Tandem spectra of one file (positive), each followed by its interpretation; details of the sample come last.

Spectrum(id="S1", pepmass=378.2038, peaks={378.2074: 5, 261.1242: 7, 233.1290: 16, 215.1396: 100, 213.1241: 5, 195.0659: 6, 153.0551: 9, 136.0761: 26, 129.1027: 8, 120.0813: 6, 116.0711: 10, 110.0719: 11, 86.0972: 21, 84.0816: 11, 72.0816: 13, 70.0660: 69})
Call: Tentatively Tyr-Pro-Val, CC(C)C(NC(=O)C1CCCN1C(=O)C(N)Cc1ccc(O)cc1)C(=O)O or a related isomer (C19H27N3O5, [M+H]+). Estimated probability 0.52. RT 9.5 min.
Annotated peaks: 70.0660 C4H8N+ | 72.0816 C4H10N+ | 84.0816 C5H10N+ | 86.0972 C5H12N+ | 110.0719 C5H8N3+ | 116.0711 C5H10NO2+ | 120.0813 C8H10N+ | 129.1027 C6H13N2O+ | 136.0761 C8H10NO+ | 153.0551 C8H9O3+ | 195.0659 C10H11O4+ loss of C9H17N3O | 213.1241 C10H17N2O3+ loss of C9H11NO2 | 215.1396 C10H19N2O3+ loss of C9H9NO2 | 233.1290 C13H17N2O2+ loss of C6H11NO3 | 261.1242 C14H17N2O3+ loss of C5H11NO2 | 378.2074 precursor
Structure candidates for C19H27N3O5 [M+H]+, most likely first: Tyr-Pro-Val, CC(C)C(NC(=O)C1CCCN1C(=O)C(N)Cc1ccc(O)cc1)C(=O)O 0.36 | none of these 0.64

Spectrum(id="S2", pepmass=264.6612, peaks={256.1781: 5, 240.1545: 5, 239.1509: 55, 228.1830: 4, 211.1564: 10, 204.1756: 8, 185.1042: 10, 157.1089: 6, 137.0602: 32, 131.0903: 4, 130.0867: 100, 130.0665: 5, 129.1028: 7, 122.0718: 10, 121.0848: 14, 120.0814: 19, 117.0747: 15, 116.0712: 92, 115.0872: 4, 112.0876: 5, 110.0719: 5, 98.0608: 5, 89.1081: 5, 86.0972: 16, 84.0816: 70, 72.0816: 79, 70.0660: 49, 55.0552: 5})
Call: No annotation. RT 9.5 min.

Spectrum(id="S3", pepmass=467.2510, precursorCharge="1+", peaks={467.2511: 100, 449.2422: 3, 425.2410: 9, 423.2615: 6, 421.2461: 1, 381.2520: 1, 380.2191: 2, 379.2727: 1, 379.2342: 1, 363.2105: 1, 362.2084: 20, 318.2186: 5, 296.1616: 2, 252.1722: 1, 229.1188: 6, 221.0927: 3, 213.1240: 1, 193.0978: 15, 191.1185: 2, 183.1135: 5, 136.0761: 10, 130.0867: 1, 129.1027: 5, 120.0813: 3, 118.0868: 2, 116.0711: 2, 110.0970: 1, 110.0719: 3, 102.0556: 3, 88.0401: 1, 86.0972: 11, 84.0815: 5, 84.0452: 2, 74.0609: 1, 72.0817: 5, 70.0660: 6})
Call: Tentative composition C20H36N4NaO7+. This ion alone may not settle the call. Estimated probability 0.53. RT 9.5 min.
Annotated peaks: 70.0660 C4H8N+ | 72.0817 C4H10N+ | 74.0609 C3H8NO+ | 84.0452 C4H6NO+ | 84.0815 C5H10N+ | 86.0972 C5H12N+ | 88.0401 C3H6NO2+ | 102.0556 C4H8NO2+ | 110.0719 C5H8N3+ | 110.0970 C7H12N+ | 116.0711 C5H10NO2+ | 118.0868 C5H12NO2+ | 120.0813 C8H10N+ | 129.1027 C6H13N2O+ | 130.0867 C6H12NO2+ | 136.0761 C8H10NO+ | 183.1135 C9H15N2O2+ | 191.1185 C11H15N2O+ | 193.0978 C10H13N2O2+ | 213.1240 C10H17N2O3+ | 221.0927 C11H13N2O3+ | 229.1188 C10H17N2O4+ | 252.1722 C13H22N3O2+ | 296.1616 C14H22N3O4+ loss of C6H14NNaO3 | 318.2186 C18H28N3O2+ loss of C2H8NNaO5 | 379.2342 C17H32N4NaO4+ loss of C3H4O3 | 381.2520 C19H33N4O4+ loss of CH3NaO3 | 421.2461 C19H34N4NaO5+ loss of CH2O2 | 423.2615 C19H36N4NaO5+ loss of CO2 | 467.2511 precursor

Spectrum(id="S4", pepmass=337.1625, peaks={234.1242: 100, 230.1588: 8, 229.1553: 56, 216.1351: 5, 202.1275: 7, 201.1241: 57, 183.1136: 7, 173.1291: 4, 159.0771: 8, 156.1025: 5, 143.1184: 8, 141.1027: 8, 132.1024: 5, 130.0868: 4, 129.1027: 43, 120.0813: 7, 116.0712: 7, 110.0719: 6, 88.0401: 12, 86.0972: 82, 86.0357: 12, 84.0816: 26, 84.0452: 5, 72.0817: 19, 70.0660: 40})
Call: Tentative composition C14H21N6O4+. This ion alone may not settle the call. Estimated probability 0.59. RT 9.5 min.
Annotated peaks: 70.0660 C4H8N+ | 72.0817 C4H10N+ | 84.0452 C4H6NO+ | 84.0816 C5H10N+ | 86.0972 C5H12N+ | 88.0401 C3H6NO2+ | 110.0719 C5H8N3+ | 116.0712 C5H10NO2+ | 120.0813 C8H10N+ | 129.1027 C6H13N2O+ | 130.0868 C6H12NO2+ | 132.1024 C6H14NO2+ | 141.1027 C7H13N2O+ loss of C7H8N4O3 | 143.1184 C7H15N2O+ loss of C7H6N4O3 | 156.1025 C8H14NO2+ loss of C6H7N5O2 | 159.0771 C6H11N2O3+ loss of C8H10N4O | 173.1291 C8H17N2O2+ loss of C6H4N4O2 | 183.1136 C9H15N2O2+ loss of C5H6N4O2 | 201.1241 C9H17N2O3+ loss of C5H4N4O | 216.1351 C9H18N3O3+ loss of C5H3N3O | 234.1242 C12H16N3O2+ loss of C2H5N3O2

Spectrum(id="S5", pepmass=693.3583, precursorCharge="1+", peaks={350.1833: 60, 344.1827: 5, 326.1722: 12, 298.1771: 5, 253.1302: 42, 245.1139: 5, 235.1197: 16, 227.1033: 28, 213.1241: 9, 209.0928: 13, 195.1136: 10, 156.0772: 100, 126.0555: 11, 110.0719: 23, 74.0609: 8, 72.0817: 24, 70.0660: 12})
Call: Tentative composition C31H49N8O10+. Estimated probability 0.82. RT 9.5 min.
Annotated peaks: 70.0660 C4H8N+ | 72.0817 C4H10N+ | 74.0609 C3H8NO+ | 110.0719 C5H8N3+ | 126.0555 C6H8NO2+ | 156.0772 C6H10N3O2+ | 195.1136 C10H15N2O2+ | 209.0928 C10H13N2O3+ | 213.1241 C10H17N2O3+ | 227.1033 C10H15N2O4+ | 245.1139 C10H17N2O5+ | 298.1771 C14H24N3O4+ | 326.1722 C15H24N3O5+ | 344.1827 C15H26N3O6+

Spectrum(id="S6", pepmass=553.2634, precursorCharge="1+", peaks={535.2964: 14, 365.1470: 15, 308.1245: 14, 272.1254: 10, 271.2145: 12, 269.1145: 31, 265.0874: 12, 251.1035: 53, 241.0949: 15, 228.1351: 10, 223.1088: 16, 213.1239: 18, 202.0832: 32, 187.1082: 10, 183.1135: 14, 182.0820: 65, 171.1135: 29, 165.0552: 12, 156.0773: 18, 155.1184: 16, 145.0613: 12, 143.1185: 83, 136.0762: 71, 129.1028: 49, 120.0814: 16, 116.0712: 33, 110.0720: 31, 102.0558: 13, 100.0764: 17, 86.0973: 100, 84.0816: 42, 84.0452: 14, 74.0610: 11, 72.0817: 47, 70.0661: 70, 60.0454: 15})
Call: Tentative composition C22H38N6NaO9+. This ion alone may not settle the call. Estimated probability 0.56. RT 9.5 min.
Annotated peaks: 60.0454 C2H6NO+ | 70.0661 C4H8N+ | 72.0817 C4H10N+ | 74.0610 C3H8NO+ | 84.0452 C4H6NO+ | 84.0816 C5H10N+ | 86.0973 C5H12N+ | 100.0764 C5H10NO+ | 102.0558 C4H8NO2+ | 110.0720 C5H8N3+ | 116.0712 C5H10NO2+ | 120.0814 C8H10N+ | 129.1028 C6H13N2O+ | 136.0762 C8H10NO+ | 143.1185 C7H15N2O+ | 145.0613 C5H9N2O3+ | 155.1184 C8H15N2O+ | 156.0773 C6H10N3O2+ | 165.0552 C9H9O3+ | 171.1135 C8H15N2O2+ | 182.0820 C9H12NO3+ | 183.1135 C9H15N2O2+ | 187.1082 C8H15N2O3+ | 202.0832 C7H12N3O4+ | 213.1239 C10H17N2O3+ | 223.1088 C11H15N2O3+ | 228.1351 C10H18N3O3+ | 241.0949 C9H13N4O4+ | 271.2145 C13H27N4O2+ | 272.1254 C11H18N3O5+ | 365.1470 C16H21N4O6+ loss of C6H17N2NaO3

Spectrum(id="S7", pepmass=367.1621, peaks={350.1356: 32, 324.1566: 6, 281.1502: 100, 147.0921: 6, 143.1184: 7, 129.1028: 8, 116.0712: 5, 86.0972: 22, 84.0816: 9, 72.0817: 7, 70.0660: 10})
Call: Tentative composition C16H23N4O6+. Estimated probability 0.81. RT 9.5 min.
Annotated peaks: 70.0660 C4H8N+ | 72.0817 C4H10N+ | 84.0816 C5H10N+ | 86.0972 C5H12N+ | 116.0712 C5H10NO2+ | 129.1028 C6H13N2O+ | 143.1184 C7H15N2O+ | 147.0921 C9H11N2+ | 281.1502 C14H21N2O4+ loss of C2H2N2O2 | 324.1566 C15H22N3O5+ loss of HNCO | 350.1356 C16H20N3O6+ loss of NH3

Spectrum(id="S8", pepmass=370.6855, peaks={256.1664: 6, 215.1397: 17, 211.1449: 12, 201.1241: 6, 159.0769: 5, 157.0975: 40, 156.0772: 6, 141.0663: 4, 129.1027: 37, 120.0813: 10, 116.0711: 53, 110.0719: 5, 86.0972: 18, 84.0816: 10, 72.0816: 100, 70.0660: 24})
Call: Fragments with one fitting formula: 156.0772 C6H10N3O2+, 120.0813 C8H10N+, 116.0711 C5H10NO2+, 110.0719 C5H8N3+, 86.0972 C5H12N+, 84.0816 C5H10N+, 72.0816 C4H10N+, 70.0660 C4H8N+. Possible markers: 86.0972 (leucine or isoleucine immonium), 70.0660 (proline immonium). RT 9.5 min.

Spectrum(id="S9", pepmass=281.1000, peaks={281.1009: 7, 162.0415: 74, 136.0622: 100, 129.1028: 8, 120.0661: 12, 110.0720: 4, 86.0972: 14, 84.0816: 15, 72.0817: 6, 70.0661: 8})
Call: Tentatively 3-hydroxy-2-(7H-purin-6-ylcarbamoylamino)butanoic acid, CC(O)C(NC(=O)Nc1ncnc2nc[nH]c12)C(=O)O (C10H12N6O4, [M+H]+). Estimated probability 0.63. RT 9.6 min.
Annotated peaks: 70.0661 C4H8N+ | 72.0817 C4H10N+ | 84.0816 C5H10N+ loss of C5H3N5O4 | 110.0720 C5H8N3+ loss of C5H5N3O4 | 120.0661 C4H10NO3+ loss of C6H3N5O | 136.0622 C5H6N5+ loss of C5H7NO4 | 162.0415 C6H4N5O+ loss of C4H9NO3 | 281.1009 precursor
Structure candidates for C10H12N6O4 [M+H]+, most likely first: 3-hydroxy-2-(7H-purin-6-ylcarbamoylamino)butanoic acid, CC(O)C(NC(=O)Nc1ncnc2nc[nH]c12)C(=O)O 0.63 | none of these 0.37

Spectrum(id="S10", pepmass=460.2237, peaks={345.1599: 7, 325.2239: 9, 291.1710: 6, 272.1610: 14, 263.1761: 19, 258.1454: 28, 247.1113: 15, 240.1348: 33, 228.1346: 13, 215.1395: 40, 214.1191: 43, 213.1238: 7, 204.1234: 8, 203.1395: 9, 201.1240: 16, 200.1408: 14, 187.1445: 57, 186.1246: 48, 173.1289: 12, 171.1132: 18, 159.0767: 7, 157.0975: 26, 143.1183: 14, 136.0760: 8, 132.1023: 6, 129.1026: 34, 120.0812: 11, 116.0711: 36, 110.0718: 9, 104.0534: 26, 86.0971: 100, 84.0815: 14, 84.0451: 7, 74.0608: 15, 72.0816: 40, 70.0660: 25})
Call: Likely formula C19H33N5O6S ([M+H]+, ion C19H34N5O6S+). A better scan would help confirm this. Estimated probability 0.89. RT 9.6 min.
Annotated peaks: 70.0660 C4H8N+ | 72.0816 C4H10N+ | 74.0608 C3H8NO+ | 84.0451 C4H6NO+ | 84.0815 C5H10N+ | 86.0971 C5H12N+ | 104.0534 C4H10NS+ | 110.0718 C5H8N3+ | 116.0711 C5H10NO2+ | 120.0812 C8H10N+ | 129.1026 C6H13N2O+ | 132.1023 C6H14NO2+ | 136.0760 C8H10NO+ | 143.1183 C7H15N2O+ | 157.0975 C7H13N2O2+ | 159.0767 C6H11N2O3+ | 171.1132 C8H15N2O2+ | 173.1289 C8H17N2O2+ | 186.1246 C8H16N3O2+ | 187.1445 C9H19N2O2+ | 200.1408 C9H18N3O2+ | 201.1240 C9H17N2O3+ | 203.1395 C9H19N2O3+ | 204.1234 C9H18NO4+ | 213.1238 C10H17N2O3+ | 214.1191 C9H16N3O3+ | 215.1395 C10H19N2O3+ | 228.1346 C10H18N3O3+ | 240.1348 C11H18N3O3+ | 263.1761 C15H23N2O2+ loss of C4H11N3O4S | 291.1710 C16H23N2O3+ loss of C3H11N3O3S | 325.2239 C16H29N4O3+ loss of C3H5NO3S | 345.1599 C14H25N4O4S+ loss of C5H9NO2

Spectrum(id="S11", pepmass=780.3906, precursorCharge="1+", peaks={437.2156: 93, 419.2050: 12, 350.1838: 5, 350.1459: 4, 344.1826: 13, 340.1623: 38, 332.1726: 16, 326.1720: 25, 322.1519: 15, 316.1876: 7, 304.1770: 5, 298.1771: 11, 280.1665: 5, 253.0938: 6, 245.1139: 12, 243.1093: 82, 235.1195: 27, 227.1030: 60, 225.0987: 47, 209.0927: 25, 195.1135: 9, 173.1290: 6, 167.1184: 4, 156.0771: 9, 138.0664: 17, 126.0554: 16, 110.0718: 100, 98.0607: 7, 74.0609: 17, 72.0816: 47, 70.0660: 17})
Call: Tentative composition C34H54N9O12+. Estimated probability 0.69. RT 9.6 min.
Annotated peaks: 70.0660 C4H8N+ | 72.0816 C4H10N+ | 74.0609 C3H8NO+ | 98.0607 C5H8NO+ | 110.0718 C5H8N3+ | 126.0554 C6H8NO2+ | 138.0664 C6H8N3O+ | 156.0771 C6H10N3O2+ | 167.1184 C9H15N2O+ | 173.1290 C8H17N2O2+ | 195.1135 C10H15N2O2+ | 209.0927 C10H13N2O3+ | 227.1030 C10H15N2O4+ | 280.1665 C14H22N3O3+ | 298.1771 C14H24N3O4+ | 304.1770 C14H26NO6+ | 316.1876 C14H26N3O5+ | 326.1720 C15H24N3O5+ | 344.1826 C15H26N3O6+ | 350.1459 C14H24NO9+
Structure candidates for C34H53N9O12 [M+H]+, most likely first: CC(=O)NC(C(=O)NC(C(=O)NC(C(=O)N1CCCC1C(=O)N1CCCC1C(=O)NC(Cc1cnc[nH]1)C(=O)NC(CO)C(=O)O)C(C)C)C(C)O)C(C)O (in silico) 0.16 | none of these 0.84

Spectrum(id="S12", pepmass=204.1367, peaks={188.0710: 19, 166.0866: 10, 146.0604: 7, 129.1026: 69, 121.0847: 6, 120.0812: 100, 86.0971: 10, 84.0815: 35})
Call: Fragments with one fitting formula: 86.0971 C5H12N+, 84.0815 C5H10N+. Possible markers: 84.0815 (lysine or pipecolate immonium). RT 9.6 min.

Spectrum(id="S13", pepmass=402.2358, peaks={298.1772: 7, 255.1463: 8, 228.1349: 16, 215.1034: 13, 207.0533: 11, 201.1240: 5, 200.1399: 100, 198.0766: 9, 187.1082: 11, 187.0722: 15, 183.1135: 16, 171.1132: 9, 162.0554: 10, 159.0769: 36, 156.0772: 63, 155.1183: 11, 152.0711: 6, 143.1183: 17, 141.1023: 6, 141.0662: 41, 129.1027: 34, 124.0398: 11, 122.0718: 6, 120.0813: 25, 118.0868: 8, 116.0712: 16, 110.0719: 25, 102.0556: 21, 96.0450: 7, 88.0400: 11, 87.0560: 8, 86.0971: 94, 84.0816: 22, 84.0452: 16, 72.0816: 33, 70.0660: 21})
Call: Likely formula C17H31N5O6 ([M+H]+, ion C17H32N5O6+). Likely class: Polypeptides. Estimated probability 0.87. RT 9.6 min.
Annotated peaks: 70.0660 C4H8N+ | 72.0816 C4H10N+ | 84.0452 C4H6NO+ | 84.0816 C5H10N+ | 86.0971 C5H12N+ | 87.0560 C3H7N2O+ | 88.0400 C3H6NO2+ | 96.0450 C5H6NO+ | 102.0556 C4H8NO2+ | 110.0719 C5H8N3+ | 116.0712 C5H10NO2+ | 118.0868 C5H12NO2+ | 120.0813 C8H10N+ | 122.0718 C6H8N3+ | 124.0398 C6H6NO2+ | 129.1027 C6H13N2O+ | 141.0662 C6H9N2O2+ | 141.1023 C7H13N2O+ | 143.1183 C7H15N2O+ | 152.0711 C8H10NO2+ | 155.1183 C8H15N2O+ | 156.0772 C6H10N3O2+ | 159.0769 C6H11N2O3+ | 162.0554 C9H8NO2+ | 171.1132 C8H15N2O2+ | 183.1135 C9H15N2O2+ | 187.0722 C7H11N2O4+ | 187.1082 C8H15N2O3+ | 198.0766 C9H12NO4+ | 200.1399 C9H18N3O2+ | 201.1240 C9H17N2O3+ | 207.0533 C8H7N4O3+ loss of C9H25NO3 | 215.1034 C9H15N2O4+ loss of C8H17N3O2 | 228.1349 C10H18N3O3+ loss of C7H14N2O3 | 255.1463 C11H19N4O3+ loss of C6H13NO3 | 298.1772 C14H24N3O4+ loss of C3H8N2O2

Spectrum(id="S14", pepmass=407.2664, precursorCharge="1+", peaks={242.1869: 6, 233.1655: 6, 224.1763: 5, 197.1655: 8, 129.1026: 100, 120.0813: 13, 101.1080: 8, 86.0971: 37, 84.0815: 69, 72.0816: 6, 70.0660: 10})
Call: Likely formula C21H34N4O4 ([M+H]+, ion C21H35N4O4+). Likely class: Polypeptides. Estimated probability 0.99. RT 9.6 min.
Annotated peaks: 70.0660 C4H8N+ | 72.0816 C4H10N+ | 84.0815 C5H10N+ | 86.0971 C5H12N+ | 101.1080 C5H13N2+ | 120.0813 C8H10N+ | 129.1026 C6H13N2O+ | 197.1655 C11H21N2O+ | 224.1763 C12H22N3O+ loss of C9H13NO3 | 233.1655 C14H21N2O+ loss of C7H14N2O3 | 242.1869 C12H24N3O2+ loss of C9H11NO2
Structure candidates for C21H34N4O4 [M+H]+, most likely first: Lys-Leu-Phe, CC(C)CC(NC(=O)C(N)CCCCN)C(=O)NC(Cc1ccccc1)C(=O)O 0.17 | Lys-Ile-Phe, CCC(C)C(NC(=O)C(N)CCCCN)C(=O)NC(Cc1ccccc1)C(=O)O 0.12 | Leu-Lys-Phe, CC(C)CC(N)C(=O)NC(CCCCN)C(=O)NC(Cc1ccccc1)C(=O)O 0.05 | none of these 0.66

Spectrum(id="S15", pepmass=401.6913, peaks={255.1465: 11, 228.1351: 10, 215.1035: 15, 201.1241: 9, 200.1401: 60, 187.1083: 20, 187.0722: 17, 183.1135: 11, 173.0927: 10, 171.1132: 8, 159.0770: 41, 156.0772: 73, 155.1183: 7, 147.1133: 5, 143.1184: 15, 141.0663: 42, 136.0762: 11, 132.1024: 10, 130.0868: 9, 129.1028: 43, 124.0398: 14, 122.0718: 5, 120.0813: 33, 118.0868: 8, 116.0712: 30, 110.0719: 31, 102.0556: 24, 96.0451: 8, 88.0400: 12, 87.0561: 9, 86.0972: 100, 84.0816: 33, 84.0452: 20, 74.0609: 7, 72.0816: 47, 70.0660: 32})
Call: Fragments with one fitting formula: 173.0927 C7H13N2O3+, 159.0770 C6H11N2O3+, 156.0772 C6H10N3O2+, 147.1133 C6H15N2O2+, 141.0663 C6H9N2O2+, 130.0868 C6H12NO2+, 129.1028 C6H13N2O+, 124.0398 C6H6NO2+, 120.0813 C8H10N+, 118.0868 C5H12NO2+, 116.0712 C5H10NO2+, 110.0719 C5H8N3+, 102.0556 C4H8NO2+, 96.0451 C5H6NO+, 88.0400 C3H6NO2+, 87.0561 C3H7N2O+, 86.0972 C5H12N+, 84.0816 C5H10N+, 84.0452 C4H6NO+, 74.0609 C3H8NO+, 72.0816 C4H10N+, 70.0660 C4H8N+. Possible markers: 120.0813 (phenylalanine immonium), 110.0719 (histidine immonium), 86.0972 (leucine or isoleucine immonium). RT 9.6 min.

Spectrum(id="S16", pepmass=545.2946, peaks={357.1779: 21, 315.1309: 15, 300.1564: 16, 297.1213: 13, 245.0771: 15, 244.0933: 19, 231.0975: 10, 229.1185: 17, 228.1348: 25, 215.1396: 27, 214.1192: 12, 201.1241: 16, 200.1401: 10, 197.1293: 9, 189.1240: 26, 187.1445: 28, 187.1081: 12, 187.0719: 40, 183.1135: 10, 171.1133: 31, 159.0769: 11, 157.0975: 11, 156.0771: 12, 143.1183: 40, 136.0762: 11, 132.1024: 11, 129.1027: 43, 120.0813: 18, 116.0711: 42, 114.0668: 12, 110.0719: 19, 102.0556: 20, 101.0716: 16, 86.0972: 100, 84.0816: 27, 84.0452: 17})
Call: Tentative composition C23H41N6O9+. This ion alone may not settle the call. Estimated probability 0.60. RT 9.6 min.
Annotated peaks: 84.0452 C4H6NO+ | 84.0816 C5H10N+ | 86.0972 C5H12N+ | 101.0716 C4H9N2O+ | 102.0556 C4H8NO2+ | 110.0719 C5H8N3+ | 114.0668 C4H8N3O+ | 116.0711 C5H10NO2+ | 120.0813 C8H10N+ | 129.1027 C6H13N2O+ | 132.1024 C6H14NO2+ | 136.0762 C8H10NO+ | 143.1183 C7H15N2O+ | 156.0771 C6H10N3O2+ | 157.0975 C7H13N2O2+ | 159.0769 C6H11N2O3+ | 171.1133 C8H15N2O2+ | 183.1135 C9H15N2O2+ | 187.0719 C7H11N2O4+ | 187.1081 C8H15N2O3+ | 187.1445 C9H19N2O2+ | 189.1240 C8H17N2O3+ | 197.1293 C10H17N2O2+ | 200.1401 C9H18N3O2+ | 201.1241 C9H17N2O3+ | 214.1192 C9H16N3O3+ | 215.1396 C10H19N2O3+ | 228.1348 C10H18N3O3+ | 244.0933 C9H14N3O5+ | 297.1213 C12H17N4O5+ | 300.1564 C13H22N3O5+ | 315.1309 C12H19N4O6+ | 357.1779 C15H25N4O6+ loss of C8H16N2O3

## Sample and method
Source: Mus musculus
Mass spectrometer: Q-Exactive
Study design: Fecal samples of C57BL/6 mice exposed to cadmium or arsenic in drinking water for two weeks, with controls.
Strain: C57BL/6
Method: nanoLC Q-Exactive positive DDA
Time: 2 weeks exposure
Medium: drinking water
Material: feces
Study: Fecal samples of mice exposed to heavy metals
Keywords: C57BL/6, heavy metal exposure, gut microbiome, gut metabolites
